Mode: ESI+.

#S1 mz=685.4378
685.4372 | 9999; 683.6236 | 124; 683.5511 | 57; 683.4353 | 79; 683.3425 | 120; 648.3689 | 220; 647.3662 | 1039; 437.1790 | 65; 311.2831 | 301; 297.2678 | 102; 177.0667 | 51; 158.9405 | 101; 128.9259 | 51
Best ion formula, uncertain: C42H63NaO4P+. This ion alone may not settle the call. It comes off at 7.8 min.

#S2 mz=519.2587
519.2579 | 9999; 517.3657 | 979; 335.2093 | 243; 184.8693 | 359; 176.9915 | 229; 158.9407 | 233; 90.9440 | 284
Best ion formula, uncertain: C27H34F3N4O3+. A better scan would help confirm this. It comes off at 7.5 min.

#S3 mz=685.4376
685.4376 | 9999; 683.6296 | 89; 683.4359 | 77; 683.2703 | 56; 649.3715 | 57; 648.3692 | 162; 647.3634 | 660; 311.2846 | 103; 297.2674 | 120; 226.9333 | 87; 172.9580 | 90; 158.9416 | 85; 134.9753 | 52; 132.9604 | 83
Best ion formula, uncertain: C42H63NaO4P+. This ion alone may not settle the call. It comes off at 7.7 min.

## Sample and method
Source given for the study: Skin microbe isolates
MS platform: impact HD
Study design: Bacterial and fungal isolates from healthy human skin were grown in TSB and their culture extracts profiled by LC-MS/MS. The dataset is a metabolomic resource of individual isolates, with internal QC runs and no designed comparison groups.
Sample: extract: SPE HLB, 100% MeOH elution; setting: human skin isolate; material: culture extract of skin isolate; medium: TSB
Data set: Human Skin Microbiome Isolates
Tags: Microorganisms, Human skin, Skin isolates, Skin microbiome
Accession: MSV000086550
